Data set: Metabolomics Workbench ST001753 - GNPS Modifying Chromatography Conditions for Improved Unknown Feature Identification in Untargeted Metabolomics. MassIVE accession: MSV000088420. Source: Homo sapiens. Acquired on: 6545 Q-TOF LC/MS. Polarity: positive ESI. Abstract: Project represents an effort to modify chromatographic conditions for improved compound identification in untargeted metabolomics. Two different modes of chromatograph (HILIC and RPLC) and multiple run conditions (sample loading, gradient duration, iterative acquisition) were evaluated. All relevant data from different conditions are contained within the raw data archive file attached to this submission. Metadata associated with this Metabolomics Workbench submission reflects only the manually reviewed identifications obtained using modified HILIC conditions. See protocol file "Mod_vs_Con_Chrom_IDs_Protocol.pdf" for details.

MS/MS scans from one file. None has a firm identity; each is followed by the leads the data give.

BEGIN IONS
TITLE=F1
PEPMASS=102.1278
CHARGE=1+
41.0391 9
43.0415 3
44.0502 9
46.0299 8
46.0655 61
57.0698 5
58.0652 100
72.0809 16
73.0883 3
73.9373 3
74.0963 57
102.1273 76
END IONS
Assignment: [M+H]+ of C6H15N, probably Triethylamine, CCN(CC)CC.
Possible structures for C6H15N [M+H]+ (probability): Triethylamine, CCN(CC)CC 0.80; not listed 0.20
Annotated peaks: 102.1273 C6H16N+ (precursor); 74.0963 C4H12N+ (C2H4 lost); 72.0809 C4H10N+ (C2H6 lost); 58.0652 C3H8N+ (C3H8 lost); 57.0698 C4H9+ (C2H7N lost); 46.0655 C2H8N+ (C4H8 lost); 44.0502 C2H6N+ (C4H10 lost); 41.0391 C3H5+ (C3H11N lost)

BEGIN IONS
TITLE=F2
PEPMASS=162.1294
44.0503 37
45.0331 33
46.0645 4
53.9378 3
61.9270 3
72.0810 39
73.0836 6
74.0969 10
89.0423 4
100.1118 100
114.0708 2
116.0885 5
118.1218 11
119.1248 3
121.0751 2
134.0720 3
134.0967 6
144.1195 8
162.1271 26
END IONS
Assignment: Low-mass fragments fit 134.0967 C9H12N+, 100.1118 C6H14N+, 72.0810 C4H10N+, 44.0503 C2H6N+.

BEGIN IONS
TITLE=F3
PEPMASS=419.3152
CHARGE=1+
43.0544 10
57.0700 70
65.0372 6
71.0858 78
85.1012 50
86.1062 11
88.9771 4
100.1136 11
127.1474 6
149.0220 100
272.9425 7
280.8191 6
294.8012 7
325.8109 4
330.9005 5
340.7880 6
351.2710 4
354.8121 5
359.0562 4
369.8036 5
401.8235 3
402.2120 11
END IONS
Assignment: [M+H]+ of C26H42O4; a weak lead is Diisononyl phthalate, CC(C)CCCCCCOC(=O)c1ccccc1C(=O)OCCCCCCC(C)C or something close to it.
Possible structures for C26H42O4 [M+H]+ (probability): Diisononyl phthalate, CC(C)CCCCCCOC(=O)c1ccccc1C(=O)OCCCCCCC(C)C 0.67; Bis(3,5,5-trimethylhexyl) phthalate, CC(CCOC(=O)c1ccccc1C(=O)OCCC(C)CC(C)(C)C)CC(C)(C)C 0.08; not listed 0.25
Annotated peaks: 149.0220 C8H5O3+; 127.1474 C9H19+; 85.1012 C6H13+; 71.0858 C5H11+; 57.0700 C4H9+; 43.0544 C3H7+

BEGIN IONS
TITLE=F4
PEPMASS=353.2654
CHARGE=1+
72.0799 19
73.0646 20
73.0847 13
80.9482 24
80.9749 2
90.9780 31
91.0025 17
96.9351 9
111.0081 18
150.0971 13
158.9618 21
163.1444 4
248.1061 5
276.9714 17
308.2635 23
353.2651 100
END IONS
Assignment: Low-mass fragments fit 111.0081 C5H3O3+, 72.0799 C4H10N+.

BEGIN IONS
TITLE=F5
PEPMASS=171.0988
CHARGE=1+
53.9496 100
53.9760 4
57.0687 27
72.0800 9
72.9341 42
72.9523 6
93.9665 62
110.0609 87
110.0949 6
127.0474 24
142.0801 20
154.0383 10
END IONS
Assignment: Low-mass fragments fit 57.0687 C4H9+.

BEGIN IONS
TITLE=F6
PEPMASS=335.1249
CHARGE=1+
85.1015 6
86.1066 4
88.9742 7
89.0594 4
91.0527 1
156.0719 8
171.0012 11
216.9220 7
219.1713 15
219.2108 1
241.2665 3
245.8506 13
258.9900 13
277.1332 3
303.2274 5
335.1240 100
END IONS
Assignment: Ion formula probably C19H20NaO4+.

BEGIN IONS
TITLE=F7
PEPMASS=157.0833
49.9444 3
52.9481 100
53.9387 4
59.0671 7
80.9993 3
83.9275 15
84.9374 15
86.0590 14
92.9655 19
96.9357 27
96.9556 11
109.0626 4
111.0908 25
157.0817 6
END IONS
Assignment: Likely inorganic or metal-containing ion.

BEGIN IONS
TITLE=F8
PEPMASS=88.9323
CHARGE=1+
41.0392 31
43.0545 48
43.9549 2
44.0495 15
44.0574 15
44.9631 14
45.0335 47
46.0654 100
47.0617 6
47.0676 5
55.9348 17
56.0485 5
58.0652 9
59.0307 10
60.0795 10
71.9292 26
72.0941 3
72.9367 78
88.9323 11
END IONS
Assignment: Probably not a sample metabolite as such: iron adduct ion, FeHO2+.
